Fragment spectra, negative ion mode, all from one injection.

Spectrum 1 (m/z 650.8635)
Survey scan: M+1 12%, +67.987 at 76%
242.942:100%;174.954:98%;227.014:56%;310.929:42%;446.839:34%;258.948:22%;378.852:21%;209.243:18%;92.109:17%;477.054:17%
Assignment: Likely inorganic or metal-containing ion. It comes off at 1261 s. Energy setting: 25.

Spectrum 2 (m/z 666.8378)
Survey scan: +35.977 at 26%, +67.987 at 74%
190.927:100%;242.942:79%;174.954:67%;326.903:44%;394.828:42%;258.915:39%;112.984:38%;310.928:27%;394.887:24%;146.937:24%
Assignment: Likely inorganic or metal-containing ion. It comes off at 1261 s. Energy setting: 25.

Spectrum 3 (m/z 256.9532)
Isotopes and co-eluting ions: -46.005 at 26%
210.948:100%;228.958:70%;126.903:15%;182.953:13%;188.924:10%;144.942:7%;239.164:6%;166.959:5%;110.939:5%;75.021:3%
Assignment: Likely inorganic or metal-containing ion. It comes off at 1262 s. Energy setting: 25.

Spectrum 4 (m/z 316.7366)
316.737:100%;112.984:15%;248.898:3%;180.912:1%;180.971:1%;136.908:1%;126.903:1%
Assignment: Likely inorganic or metal-containing ion. It comes off at 1262 s. Energy setting: 25.

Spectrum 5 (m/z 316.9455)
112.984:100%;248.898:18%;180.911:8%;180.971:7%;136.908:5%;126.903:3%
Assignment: Likely inorganic or metal-containing ion. The spectrum may be mixed. It comes off at 1262 s. Energy setting: 25.

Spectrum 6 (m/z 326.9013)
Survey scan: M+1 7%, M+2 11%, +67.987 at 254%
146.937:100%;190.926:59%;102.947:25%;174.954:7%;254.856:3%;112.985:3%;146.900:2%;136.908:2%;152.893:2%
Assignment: Likely inorganic or metal-containing ion. It comes off at 1262 s. Energy setting: 25.

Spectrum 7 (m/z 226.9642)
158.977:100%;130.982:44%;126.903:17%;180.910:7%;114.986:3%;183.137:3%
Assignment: Likely inorganic or metal-containing ion. The spectrum may be mixed. It comes off at 1262 s. Energy setting: 25.

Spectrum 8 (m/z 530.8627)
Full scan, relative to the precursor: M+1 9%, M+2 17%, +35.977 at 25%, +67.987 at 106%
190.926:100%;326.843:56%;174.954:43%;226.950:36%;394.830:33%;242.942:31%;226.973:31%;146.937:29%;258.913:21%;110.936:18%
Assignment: Likely inorganic or metal-containing ion. It comes off at 1262 s. Energy setting: 25.

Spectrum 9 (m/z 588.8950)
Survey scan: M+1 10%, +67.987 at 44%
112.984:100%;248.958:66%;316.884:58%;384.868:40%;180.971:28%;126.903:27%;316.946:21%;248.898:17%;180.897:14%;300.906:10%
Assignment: Likely inorganic or metal-containing ion. It comes off at 1263 s. Energy setting: 25.

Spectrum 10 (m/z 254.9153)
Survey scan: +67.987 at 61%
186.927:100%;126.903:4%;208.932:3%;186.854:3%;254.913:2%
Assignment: Likely inorganic or metal-containing ion. It comes off at 1263 s. Energy setting: 25.

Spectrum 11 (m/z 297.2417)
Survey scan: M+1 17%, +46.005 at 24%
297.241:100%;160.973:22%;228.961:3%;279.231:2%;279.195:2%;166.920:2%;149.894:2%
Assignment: The ion is C18H33O3-. This scan alone may not settle the call. It comes off at 1263 s. Energy setting: 25.

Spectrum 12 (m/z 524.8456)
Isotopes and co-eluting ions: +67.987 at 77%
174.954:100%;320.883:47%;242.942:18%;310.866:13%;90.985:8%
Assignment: Likely inorganic or metal-containing ion. It comes off at 1263 s. Energy setting: 25.

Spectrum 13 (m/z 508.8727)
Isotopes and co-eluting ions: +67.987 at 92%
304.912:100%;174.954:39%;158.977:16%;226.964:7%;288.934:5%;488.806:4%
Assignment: Likely inorganic or metal-containing ion. It comes off at 1263 s. Energy setting: 25.

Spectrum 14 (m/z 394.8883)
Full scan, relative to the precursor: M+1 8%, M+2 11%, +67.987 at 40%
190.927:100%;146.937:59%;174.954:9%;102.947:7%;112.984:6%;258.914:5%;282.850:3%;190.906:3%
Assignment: Likely inorganic or metal-containing ion. It comes off at 1263 s. Energy setting: 25.

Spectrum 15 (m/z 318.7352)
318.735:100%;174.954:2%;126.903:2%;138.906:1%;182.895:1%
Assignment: Likely inorganic or metal-containing ion. It comes off at 1263 s. Energy setting: 25.

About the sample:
Species: Mus musculus
Instrument: Thermo Q Exactive Plus Orbitrap
Method: negative mode, reversed phase C18
Material: liver
Genotype: wild type
Time: 16 weeks
Treatment: high-fat diet
This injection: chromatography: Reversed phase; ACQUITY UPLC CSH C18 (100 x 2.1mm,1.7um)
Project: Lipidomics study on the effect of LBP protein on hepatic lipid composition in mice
